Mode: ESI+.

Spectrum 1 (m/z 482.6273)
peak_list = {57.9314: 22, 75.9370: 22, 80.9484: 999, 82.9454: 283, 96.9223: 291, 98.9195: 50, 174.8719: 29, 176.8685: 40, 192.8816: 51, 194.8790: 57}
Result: Likely inorganic or metal-containing ion. It comes off at 43 s.

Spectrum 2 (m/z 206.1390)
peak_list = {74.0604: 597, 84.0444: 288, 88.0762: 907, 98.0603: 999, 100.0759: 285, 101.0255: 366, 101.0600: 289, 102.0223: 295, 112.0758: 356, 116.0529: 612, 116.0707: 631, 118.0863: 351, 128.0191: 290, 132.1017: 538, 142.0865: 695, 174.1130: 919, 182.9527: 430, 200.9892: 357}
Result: Losses from the precursor: CH4O to 174.1130. Ion C9H20NO4+, likely [M+H]+ of C9H19NO4; structure open. It comes off at 45 s.
Structure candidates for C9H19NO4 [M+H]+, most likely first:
4-(dimethylamino)-2-methoxy-6-methyloxane-3,5-diol, COC1OC(C)C(O)C(N(C)C)C1O, p=0.17
none of these, p=0.83

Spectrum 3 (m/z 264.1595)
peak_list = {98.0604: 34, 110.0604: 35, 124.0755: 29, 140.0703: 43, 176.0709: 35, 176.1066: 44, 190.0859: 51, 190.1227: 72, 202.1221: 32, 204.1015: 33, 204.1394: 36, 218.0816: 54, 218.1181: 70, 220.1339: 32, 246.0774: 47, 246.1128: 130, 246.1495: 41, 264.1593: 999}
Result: Losses from the precursor: H2O to 246.1495, C2H6O to 218.1181, C2H4O2 to 204.1394. Ion C15H22NO3+, likely [M+H]+ of C15H21NO3; structure open. It comes off at 97 s.

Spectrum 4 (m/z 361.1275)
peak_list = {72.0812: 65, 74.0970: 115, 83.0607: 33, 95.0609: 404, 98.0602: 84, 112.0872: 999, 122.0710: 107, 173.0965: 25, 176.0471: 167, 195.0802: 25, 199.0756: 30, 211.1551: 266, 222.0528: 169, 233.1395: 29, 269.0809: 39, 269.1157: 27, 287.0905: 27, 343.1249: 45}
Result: Low-mass fragments fit 112.0872 C5H10N3+, 98.0602 C5H8NO+, 95.0609 C5H7N2+, 74.0970 C4H12N+, 72.0812 C4H10N+. Formula: undetermined. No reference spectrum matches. It comes off at 99 s.

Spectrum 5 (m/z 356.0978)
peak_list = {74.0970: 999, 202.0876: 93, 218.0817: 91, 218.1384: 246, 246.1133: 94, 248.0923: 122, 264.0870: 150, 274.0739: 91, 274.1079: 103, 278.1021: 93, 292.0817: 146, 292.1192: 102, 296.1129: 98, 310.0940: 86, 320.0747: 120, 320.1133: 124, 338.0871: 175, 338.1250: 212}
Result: Losses from the precursor: H2O to 338.0871, CH2O2 + H2O to 292.0817. Ion formula probably C15H18NO9+. It comes off at 110 s.

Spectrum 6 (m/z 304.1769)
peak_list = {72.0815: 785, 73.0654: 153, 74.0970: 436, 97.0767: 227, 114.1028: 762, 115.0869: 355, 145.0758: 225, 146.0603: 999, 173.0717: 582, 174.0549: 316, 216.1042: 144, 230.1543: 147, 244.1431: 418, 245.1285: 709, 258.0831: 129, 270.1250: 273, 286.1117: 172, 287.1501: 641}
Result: Losses from the precursor: NH3 to 287.1501. Main product ions: 146.0603 C9H8NO+, 72.0815 C4H10N+. Ion formula probably C15H22N5O2+. It comes off at 115 s.
Structure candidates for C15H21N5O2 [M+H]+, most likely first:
N=C(N)NCCCCNC(=O)CC1C(=O)Nc2ccccc21 (in silico), p=0.11
N=C(N)NCCCCNC(=O)Cc1c[nH]c2ccc(O)cc12 (in silico), p=0.04
none of these, p=0.85

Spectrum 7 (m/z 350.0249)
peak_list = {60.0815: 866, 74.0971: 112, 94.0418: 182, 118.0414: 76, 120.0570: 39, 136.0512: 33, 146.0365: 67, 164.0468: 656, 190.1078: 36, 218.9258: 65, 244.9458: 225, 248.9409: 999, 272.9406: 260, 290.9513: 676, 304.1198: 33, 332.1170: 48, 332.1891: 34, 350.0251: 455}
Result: Losses from the precursor: C3H9N to 290.9513. Low-mass fragments fit 74.0971 C4H12N+. Formula: undetermined. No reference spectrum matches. It comes off at 134 s.

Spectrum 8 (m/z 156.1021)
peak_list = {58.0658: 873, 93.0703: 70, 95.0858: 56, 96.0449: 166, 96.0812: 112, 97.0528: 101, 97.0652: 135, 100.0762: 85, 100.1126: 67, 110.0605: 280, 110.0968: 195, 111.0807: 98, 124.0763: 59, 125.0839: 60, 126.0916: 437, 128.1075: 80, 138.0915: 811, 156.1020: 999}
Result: Losses from the precursor: H2O to 138.0915, CH2O to 126.0916, CH2O2 to 110.0968, C2H6O to 110.0605. Main product ions: 138.0915 C8H12NO+, 126.0916 C7H12NO+, 110.0605 C6H8NO+, 58.0658 C3H8N+. Ion C8H14NO2+, likely [M+H]+ of C8H13NO2; structure open. It comes off at 139 s.

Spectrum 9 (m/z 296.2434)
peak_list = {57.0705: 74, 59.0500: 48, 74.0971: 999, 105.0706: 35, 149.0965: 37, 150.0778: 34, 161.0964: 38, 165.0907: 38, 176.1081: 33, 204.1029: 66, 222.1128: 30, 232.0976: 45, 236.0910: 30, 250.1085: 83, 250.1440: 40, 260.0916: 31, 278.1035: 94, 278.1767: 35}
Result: Low-mass fragments fit 74.0971 C4H12N+, 57.0705 C4H9+. Formula: undetermined. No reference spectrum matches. It comes off at 144 s.

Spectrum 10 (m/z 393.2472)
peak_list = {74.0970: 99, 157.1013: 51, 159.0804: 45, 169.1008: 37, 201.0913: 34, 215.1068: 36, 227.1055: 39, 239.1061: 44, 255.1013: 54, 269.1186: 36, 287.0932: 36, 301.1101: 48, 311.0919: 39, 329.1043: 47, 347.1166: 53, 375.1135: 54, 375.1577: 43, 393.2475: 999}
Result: The ion is C18H34N4NaO4+. This ion alone may not settle the call. It comes off at 165 s.

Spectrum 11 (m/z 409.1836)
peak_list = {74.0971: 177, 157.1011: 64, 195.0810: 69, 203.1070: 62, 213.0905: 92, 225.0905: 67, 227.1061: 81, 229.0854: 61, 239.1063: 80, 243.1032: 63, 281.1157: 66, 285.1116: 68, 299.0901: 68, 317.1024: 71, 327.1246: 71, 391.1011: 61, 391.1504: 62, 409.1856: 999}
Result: Low-mass fragments fit 74.0971 C4H12N+. Formula: undetermined. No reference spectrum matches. It comes off at 170 s.

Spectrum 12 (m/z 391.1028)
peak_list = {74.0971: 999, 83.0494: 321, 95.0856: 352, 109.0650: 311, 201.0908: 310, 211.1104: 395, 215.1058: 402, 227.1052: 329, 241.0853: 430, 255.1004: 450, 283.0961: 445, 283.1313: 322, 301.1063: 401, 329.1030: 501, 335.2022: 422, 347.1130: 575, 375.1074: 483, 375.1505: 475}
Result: Losses from the precursor: CO2 to 347.1130. Low-mass fragments fit 109.0650 C7H9O+, 95.0856 C7H11+, 83.0494 C5H7O+, 74.0971 C4H12N+. Formula: undetermined. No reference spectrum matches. It comes off at 174 s.

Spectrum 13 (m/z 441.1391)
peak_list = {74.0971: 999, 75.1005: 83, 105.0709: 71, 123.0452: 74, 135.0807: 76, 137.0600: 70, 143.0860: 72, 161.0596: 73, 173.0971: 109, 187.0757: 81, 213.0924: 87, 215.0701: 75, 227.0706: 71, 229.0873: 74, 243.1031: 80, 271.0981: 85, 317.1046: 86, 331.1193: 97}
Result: Peaks explained: 331.1193 C18H19O6+, 213.0924 C14H13O2+, 173.0971 C12H13O+. Ion formula probably C20H25O11+. Some main peaks are unassigned, so the spectrum may be mixed. It comes off at 176 s.

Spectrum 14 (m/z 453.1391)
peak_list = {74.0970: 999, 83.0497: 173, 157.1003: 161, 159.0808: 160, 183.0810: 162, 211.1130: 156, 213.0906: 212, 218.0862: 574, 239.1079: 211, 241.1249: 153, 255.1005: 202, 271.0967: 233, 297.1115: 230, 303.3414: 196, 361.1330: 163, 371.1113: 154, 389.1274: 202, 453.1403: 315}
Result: Low-mass fragments fit 83.0497 C5H7O+, 74.0970 C4H12N+. Formula: undetermined. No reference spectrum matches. It comes off at 185 s.

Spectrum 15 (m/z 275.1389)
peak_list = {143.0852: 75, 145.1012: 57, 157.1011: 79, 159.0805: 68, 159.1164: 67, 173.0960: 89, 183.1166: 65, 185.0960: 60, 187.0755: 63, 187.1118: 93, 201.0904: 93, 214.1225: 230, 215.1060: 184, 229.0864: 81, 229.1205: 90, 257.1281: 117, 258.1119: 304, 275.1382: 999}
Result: Losses from the precursor: H2O to 257.1281. Low-mass fragments fit 159.0805 C11H11O+. Formula: undetermined. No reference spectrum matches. It comes off at 185 s.

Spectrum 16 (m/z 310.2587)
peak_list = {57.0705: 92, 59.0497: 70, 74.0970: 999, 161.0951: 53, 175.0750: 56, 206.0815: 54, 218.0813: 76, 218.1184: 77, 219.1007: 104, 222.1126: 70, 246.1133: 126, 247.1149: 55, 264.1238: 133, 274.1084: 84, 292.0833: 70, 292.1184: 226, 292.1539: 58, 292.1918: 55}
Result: Low-mass fragments fit 74.0970 C4H12N+, 59.0497 C3H7O+, 57.0705 C4H9+. Formula: undetermined. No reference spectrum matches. It comes off at 186 s.

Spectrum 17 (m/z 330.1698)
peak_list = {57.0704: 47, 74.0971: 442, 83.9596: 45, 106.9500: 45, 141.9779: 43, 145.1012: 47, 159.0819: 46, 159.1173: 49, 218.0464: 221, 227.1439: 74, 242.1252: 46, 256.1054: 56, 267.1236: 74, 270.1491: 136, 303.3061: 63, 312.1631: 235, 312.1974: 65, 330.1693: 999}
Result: Losses from the precursor: C2H4O2 to 270.1491. Ion formula probably C19H24NO4+. It comes off at 187 s.
Structure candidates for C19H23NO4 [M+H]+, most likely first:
Naloxol, C=CCN1CCC23c4c5ccc(O)c4OC2C(O)CCC3(O)C1C5, p=0.30
COc1ccc(-c2ccc(CCC(=O)O)n2CC2CCCO2)cc1, p=0.06
none of these, p=0.64

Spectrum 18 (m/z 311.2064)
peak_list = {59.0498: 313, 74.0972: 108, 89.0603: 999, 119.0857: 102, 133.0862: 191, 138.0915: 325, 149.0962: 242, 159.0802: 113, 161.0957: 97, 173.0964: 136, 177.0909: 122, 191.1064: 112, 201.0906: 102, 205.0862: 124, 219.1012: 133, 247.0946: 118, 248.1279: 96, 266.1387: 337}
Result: Low-mass fragments fit 138.0915 C8H12NO+, 133.0862 C6H13O3+, 89.0603 C4H9O2+, 74.0972 C4H12N+. Commonly read as 133.0862 (polyethylene glycol unit), 89.0603 (polyethylene glycol unit), though other structures fit. Formula: undetermined. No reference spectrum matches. It comes off at 190 s.

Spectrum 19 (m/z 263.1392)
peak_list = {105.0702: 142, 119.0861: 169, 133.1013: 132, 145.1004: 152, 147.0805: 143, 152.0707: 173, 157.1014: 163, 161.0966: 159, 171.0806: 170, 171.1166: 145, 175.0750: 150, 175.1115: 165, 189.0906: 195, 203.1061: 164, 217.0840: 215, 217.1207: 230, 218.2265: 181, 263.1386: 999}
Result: Fragments: 175.1115 C12H15O+, 171.0806 C12H11O+, 152.0707 C8H10NO2+, 119.0861 C9H11+. Ion formula probably C14H19N2O3+. It comes off at 201 s.

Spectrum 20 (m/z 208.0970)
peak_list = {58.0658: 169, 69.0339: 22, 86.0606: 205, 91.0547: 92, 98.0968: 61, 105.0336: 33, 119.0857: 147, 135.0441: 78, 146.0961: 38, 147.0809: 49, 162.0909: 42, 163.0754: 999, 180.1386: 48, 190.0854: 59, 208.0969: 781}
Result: Losses from the precursor: CH3NO to 163.0754. Ion C11H14NO3+, likely [M+H]+ of C11H13NO3; structure open. It comes off at 216 s.
Structure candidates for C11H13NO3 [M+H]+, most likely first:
4-(1-amino-2-methyl-1-oxopropan-2-yl)benzoic acid, CC(C)(C(N)=O)c1ccc(C(=O)O)cc1, p=0.30
none of these, p=0.70

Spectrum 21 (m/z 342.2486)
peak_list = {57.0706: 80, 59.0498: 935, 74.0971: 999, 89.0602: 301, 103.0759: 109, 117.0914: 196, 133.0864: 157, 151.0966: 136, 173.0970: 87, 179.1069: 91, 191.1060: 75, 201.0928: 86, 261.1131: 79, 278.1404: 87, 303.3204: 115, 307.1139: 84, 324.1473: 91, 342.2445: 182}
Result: Ion formula probably C15H36NO7+. This ion alone may not settle the call. It comes off at 224 s.

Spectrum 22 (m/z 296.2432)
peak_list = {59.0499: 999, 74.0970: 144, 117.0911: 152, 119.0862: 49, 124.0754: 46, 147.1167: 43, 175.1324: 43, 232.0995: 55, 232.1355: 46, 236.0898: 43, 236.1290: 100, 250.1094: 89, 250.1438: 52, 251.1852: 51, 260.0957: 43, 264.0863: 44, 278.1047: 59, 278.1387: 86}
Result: Ion formula probably C14H34NO5+. This spectrum alone may not be enough to confirm it. It comes off at 226 s.
Structure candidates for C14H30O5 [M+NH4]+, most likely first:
1-[2-[2-[2-(2-ethoxyethoxy)ethoxy]ethoxy]ethoxy]butane, CCCCOCCOCCOCCOCCOCC, p=0.31
none of these, p=0.69

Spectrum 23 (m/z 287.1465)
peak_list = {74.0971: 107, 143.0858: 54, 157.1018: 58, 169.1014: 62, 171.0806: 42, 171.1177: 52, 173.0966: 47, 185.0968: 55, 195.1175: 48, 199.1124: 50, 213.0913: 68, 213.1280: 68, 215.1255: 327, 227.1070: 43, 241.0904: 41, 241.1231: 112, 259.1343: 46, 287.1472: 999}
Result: Low-mass fragments fit 171.1177 C13H15+, 171.0806 C12H11O+, 169.1014 C13H13+, 157.1018 C12H13+, 143.0858 C11H11+, 74.0971 C4H12N+. Formula: undetermined. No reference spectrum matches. It comes off at 230 s.

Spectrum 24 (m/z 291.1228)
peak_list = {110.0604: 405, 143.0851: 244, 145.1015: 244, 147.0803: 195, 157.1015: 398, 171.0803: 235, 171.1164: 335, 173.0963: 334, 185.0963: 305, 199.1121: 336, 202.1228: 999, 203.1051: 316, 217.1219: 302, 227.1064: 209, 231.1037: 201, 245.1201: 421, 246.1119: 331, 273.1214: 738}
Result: Losses from the precursor: CH2O2 + H2O to 227.1064, C2H2O3 to 217.1219. Low-mass fragments fit 173.0963 C12H13O+, 157.1015 C12H13+, 145.1015 C11H13+, 110.0604 C6H8NO+. Formula: undetermined. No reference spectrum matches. It comes off at 231 s.

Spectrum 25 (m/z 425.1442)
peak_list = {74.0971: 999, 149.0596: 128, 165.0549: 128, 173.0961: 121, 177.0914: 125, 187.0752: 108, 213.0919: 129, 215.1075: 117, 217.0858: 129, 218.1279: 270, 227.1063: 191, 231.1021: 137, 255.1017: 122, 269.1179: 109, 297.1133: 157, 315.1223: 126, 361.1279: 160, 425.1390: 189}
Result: Ion formula probably C20H25O10+. A better scan would help confirm this. It comes off at 231 s.

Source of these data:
Source given for the study: environmental samples
Instrument: Q Exactive HF
Preparation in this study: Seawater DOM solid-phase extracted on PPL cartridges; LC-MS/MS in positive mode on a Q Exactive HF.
Material: seawater dissolved organic matter
Method: LC-MS/MS positive mode, Q Exactive HF
Setting: ocean cast 12
Extract: PPL solid-phase extraction
Study: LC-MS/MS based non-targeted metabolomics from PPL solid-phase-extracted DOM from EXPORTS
